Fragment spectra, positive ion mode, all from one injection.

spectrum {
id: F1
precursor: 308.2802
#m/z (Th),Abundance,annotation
151.097,100,C6H15O4+ (C10H23N lost)
89.059,29,
291.253,26,C16H35O4+ (NH3 lost)
85.101,15,C6H13+
133.085,9,
152.099,5,
292.255,4,
141.164,4,C10H21+ (C6H17NO4 lost)
281.089,3,
99.118,3,
291.307,2,
107.046,2,
195.117,2,
142.029,2,
}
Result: [M+NH4]+ of C16H34O4; a weak lead is 2-[2-(2-decoxyethoxy)ethoxy]ethanol, CCCCCCCCCCOCCOCCOCCO or something close to it. Retention time: 5.8 min.
Structure candidates for C16H34O4 [M+NH4]+, most likely first: 2-[2-(2-decoxyethoxy)ethoxy]ethanol, CCCCCCCCCCOCCOCCOCCO: 54%; 2-[2-[2-(8-methylnonoxy)ethoxy]ethoxy]ethanol, CC(C)CCCCCCCOCCOCCOCCO: 11%; other: 35%

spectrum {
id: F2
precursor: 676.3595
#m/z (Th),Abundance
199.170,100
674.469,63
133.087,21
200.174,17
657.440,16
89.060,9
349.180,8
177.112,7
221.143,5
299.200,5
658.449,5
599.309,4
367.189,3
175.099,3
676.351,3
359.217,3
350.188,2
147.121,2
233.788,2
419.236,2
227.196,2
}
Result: Small ions: 89.060 C4H9O2+. Retention time: 5.7 min.

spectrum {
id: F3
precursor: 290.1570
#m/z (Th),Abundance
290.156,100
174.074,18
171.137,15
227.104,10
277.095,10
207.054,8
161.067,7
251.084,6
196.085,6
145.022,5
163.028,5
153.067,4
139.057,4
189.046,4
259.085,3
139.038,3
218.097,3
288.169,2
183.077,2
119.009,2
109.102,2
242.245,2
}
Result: Small ions: 109.102 C8H13+. Retention time: 5.0 min.

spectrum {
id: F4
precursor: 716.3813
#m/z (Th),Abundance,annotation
699.353,100,C43H47N4O5+ (NH3 lost)
133.089,33,
700.369,24,
241.086,13,C15H13O3+
525.292,9,
349.183,9,
699.120,9,
479.207,8,C29H27N4O3+
347.154,7,C25H19N2+
623.467,7,
701.352,7,
89.059,7,
689.399,7,
714.358,7,
179.034,6,
435.211,6,C34H27+
512.986,6,
379.234,6,C19H31N4O4+
417.194,6,C29H25N2O+
434.661,6,
477.092,6,
661.693,6,
}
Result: Best ion formula, uncertain: C43H50N5O5+. Retention time: 2.6 min.

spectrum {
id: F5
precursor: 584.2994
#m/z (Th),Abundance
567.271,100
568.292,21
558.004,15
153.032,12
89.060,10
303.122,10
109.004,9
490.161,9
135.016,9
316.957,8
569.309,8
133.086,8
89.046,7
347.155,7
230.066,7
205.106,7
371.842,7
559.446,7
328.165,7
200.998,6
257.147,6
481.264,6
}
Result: Mass differences fit NH3 to 567.271. Small ions: 89.060 C4H9O2+. Retention time: 2.4 min.

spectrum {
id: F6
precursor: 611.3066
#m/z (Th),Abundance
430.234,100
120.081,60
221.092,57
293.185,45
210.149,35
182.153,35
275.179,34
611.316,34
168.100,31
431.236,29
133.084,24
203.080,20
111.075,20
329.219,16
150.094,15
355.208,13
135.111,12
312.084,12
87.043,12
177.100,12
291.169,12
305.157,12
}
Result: Small ions: 120.081 C8H10N+. Often a marker: 120.081 (phenylalanine immonium); isomers are possible. Retention time: 4.2 min.

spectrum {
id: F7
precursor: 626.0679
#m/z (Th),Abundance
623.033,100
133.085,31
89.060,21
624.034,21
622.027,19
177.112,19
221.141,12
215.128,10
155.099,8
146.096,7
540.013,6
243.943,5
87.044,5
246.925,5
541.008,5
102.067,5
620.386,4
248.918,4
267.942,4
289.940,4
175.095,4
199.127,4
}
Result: Small ions: 146.096 C10H12N+, 89.060 C4H9O2+, 87.044 C4H7O2+. Often a marker: 89.060 (polyethylene glycol unit); isomers are possible. Retention time: 3.9 min.

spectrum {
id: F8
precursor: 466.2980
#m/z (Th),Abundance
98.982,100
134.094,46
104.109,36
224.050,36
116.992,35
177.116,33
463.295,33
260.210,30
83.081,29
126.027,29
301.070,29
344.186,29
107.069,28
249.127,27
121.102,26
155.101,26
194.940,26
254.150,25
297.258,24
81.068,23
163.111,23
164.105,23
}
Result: Best ion formula, uncertain: C26H44NO4S+. Retention time: 8.3 min.

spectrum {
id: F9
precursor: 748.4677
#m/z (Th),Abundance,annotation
748.468,100,C34H70NO16+ precursor
229.146,68,C15H19NO+•
89.059,18,C4H9O2+
273.168,12,C14H25O5+
133.086,11,
221.134,7,
371.228,7,C16H35O9+
230.143,7,
317.189,7,C23H25O+
325.206,7,
672.316,7,
715.776,6,
731.450,6,
735.387,6,
211.134,6,
733.449,5,
743.731,5,
187.086,5,
321.242,5,C20H33O3+
513.096,5,
81.069,5,C6H9+
438.722,5,
}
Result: Best ion formula, uncertain: C34H70NO16+. The call may need more than this one scan. Retention time: 4.2 min.

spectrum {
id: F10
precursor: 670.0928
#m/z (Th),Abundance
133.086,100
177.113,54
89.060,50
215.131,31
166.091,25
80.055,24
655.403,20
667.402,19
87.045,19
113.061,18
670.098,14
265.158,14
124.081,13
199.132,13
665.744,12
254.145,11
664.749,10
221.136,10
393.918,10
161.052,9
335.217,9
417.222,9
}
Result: Small ions: 89.060 C4H9O2+, 87.045 C4H7O2+. Often a marker: 89.060 (polyethylene glycol unit); isomers are possible. Retention time: 4.0 min.

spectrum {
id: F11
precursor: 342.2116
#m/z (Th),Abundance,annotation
87.044,100,C4H7O2+
325.186,44,C14H29O8+ (NH3 lost)
133.086,18,
342.213,17,C14H32NO8+ precursor
340.203,15,
89.061,11,
235.125,11,
326.195,9,
325.141,9,
293.136,7,
153.054,6,C8H9O3+ (C6H23NO5 lost)
137.042,6,
271.141,6,
177.109,6,
219.116,5,
245.131,5,
257.065,5,
232.039,5,
103.075,5,C5H11O2+
312.996,5,
289.036,5,
263.053,5,
}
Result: Best ion formula, uncertain: C14H32NO8+. Retention time: 2.7 min.
Structure candidates for C14H28O8 [M+NH4]+, most likely first: formylmethyl hexaethylene glycol, O=CCOCCOCCOCCOCCOCCOCCO: 38%; other: 62%

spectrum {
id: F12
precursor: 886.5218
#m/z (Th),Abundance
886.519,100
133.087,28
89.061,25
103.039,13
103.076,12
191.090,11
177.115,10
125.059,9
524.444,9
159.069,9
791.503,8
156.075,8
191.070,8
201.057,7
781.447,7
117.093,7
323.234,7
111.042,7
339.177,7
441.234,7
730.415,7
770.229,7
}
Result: Small ions: 103.076 C5H11O2+, 103.039 C4H7O3+. Retention time: 3.3 min.

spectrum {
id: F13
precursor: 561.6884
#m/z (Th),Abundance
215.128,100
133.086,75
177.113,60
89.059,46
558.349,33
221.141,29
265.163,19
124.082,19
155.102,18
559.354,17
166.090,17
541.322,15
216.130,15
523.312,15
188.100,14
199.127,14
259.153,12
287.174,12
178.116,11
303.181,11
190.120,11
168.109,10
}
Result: Small ions: 89.059 C4H9O2+. Often a marker: 89.059 (polyethylene glycol unit); isomers are possible. Retention time: 3.8 min.

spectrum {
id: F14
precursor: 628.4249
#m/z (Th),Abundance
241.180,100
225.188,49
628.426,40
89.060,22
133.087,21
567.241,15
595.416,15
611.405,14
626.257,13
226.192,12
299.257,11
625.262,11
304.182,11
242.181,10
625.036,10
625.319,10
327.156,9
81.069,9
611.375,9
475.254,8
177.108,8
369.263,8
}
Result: Small ions: 89.060 C4H9O2+, 81.069 C6H9+. Often a marker: 89.060 (polyethylene glycol unit); isomers are possible. Retention time: 4.7 min.

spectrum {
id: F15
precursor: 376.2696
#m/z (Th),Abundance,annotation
179.179,100,C13H23+ (C6H15NO6 lost)
123.117,89,C9H15+
109.100,48,
137.132,28,C10H17+
227.201,27,C14H27O2+ (C5H11NO4 lost)
95.086,24,C7H11+
83.084,19,C6H11+
121.101,17,C9H13+
337.206,16,
374.328,16,
278.007,15,
297.245,14,
296.024,13,
336.243,12,
97.102,11,C7H13+
374.241,11,
156.103,11,
180.149,10,
146.097,10,
123.050,9,
161.132,9,C12H17+
228.213,9,
}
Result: Best ion formula, uncertain: C19H38NO6+. Retention time: 6.1 min.

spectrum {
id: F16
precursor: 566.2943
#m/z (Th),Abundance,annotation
549.270,100,C29H41O10+ (NH3 lost)
564.322,28,
550.269,22,
135.021,21,
415.254,18,
133.085,15,
89.059,15,C4H9O2+
179.042,14,
177.113,12,
551.267,8,
547.271,8,
488.859,7,
223.071,6,
284.950,6,
393.153,6,C20H25O8+ (C9H19NO2 lost)
564.717,6,
327.069,6,C14H15O9+
259.089,5,
308.082,5,
474.083,5,
487.449,5,
142.016,5,
}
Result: Best ion formula, uncertain: C29H44NO10+. Another ion of the same compound would help confirm this. Retention time: 2.5 min.

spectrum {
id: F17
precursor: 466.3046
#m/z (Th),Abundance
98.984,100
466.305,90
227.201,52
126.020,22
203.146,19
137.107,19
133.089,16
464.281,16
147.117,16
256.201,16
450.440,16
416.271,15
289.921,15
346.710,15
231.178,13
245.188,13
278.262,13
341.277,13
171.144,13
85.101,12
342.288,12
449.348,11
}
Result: Small ions: 147.117 C11H15+, 137.107 C8H13N2+, 85.101 C6H13+. Retention time: 8.4 min.

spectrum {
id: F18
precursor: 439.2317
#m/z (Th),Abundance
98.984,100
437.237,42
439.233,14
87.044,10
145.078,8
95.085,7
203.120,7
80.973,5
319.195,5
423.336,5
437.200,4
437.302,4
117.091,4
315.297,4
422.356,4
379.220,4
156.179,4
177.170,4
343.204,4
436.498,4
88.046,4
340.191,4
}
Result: Small ions: 95.085 C7H11+, 87.044 C4H7O2+. Retention time: 9.8 min.

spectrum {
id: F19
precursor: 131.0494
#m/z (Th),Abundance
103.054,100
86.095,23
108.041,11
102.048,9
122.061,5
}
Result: Mass differences fit CO to 103.054. Small ions: 103.054 C8H7+. Retention time: 0.7 min.

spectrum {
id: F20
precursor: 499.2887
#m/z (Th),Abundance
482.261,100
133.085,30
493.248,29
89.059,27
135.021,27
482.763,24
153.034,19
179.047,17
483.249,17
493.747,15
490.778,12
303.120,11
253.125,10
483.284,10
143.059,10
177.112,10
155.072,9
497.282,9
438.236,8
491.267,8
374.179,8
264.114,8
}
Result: Candidate ion formulas, none certain: C25H40N4NaO5+ 0.15. Mass differences fit NH3 to 482.261. Small ions: 89.059 C4H9O2+. Often a marker: 89.059 (polyethylene glycol unit); isomers are possible. Retention time: 3.0 min.

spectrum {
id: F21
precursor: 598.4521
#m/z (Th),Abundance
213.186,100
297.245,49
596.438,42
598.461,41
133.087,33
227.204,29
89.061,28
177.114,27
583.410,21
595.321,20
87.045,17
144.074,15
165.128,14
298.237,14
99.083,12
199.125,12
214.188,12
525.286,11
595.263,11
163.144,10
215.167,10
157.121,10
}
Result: Best ion formula, uncertain: C30H64NO10+. Retention time: 6.0 min.

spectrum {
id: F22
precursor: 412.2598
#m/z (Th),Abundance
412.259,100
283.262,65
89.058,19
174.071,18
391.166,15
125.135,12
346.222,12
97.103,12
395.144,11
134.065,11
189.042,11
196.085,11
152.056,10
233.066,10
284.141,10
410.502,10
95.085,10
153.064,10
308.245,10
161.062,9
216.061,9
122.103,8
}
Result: Small ions: 95.085 C7H11+. Retention time: 7.4 min.

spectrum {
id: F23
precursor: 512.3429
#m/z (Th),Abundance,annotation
199.170,100,C12H23O2+
512.344,19,C24H50NO10+ precursor
200.174,17,
495.316,5,C24H47O10+ (NH3 lost)
103.040,4,
133.087,3,
}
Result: [M+NH4]+ of C24H46O10; best candidate, uncertain: CCCCCCCCCC(=O)OCCOCCOCCOCCOCCOCCOCC(=O)O. Retention time: 5.6 min.
Structure candidates for C24H46O10 [M+NH4]+, most likely first: CCCCCCCCCC(=O)OCCOCCOCCOCCOCCOCCOCC(=O)O: 62%; other: 38%

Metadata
Species: Homo sapiens
Acquired on: maXis impact HD
Study design: Untargeted stool metabolomics of citizen-scientist fecal swabs from the American Gut Project. Samples were chosen to compare people who reported recent antibiotic use with those who reported none, and people who eat many versus few plant types per week.
Sample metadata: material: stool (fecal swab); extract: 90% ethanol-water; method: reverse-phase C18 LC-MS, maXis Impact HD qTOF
Study: American Gut Phase 1 - Metabolomics
Repository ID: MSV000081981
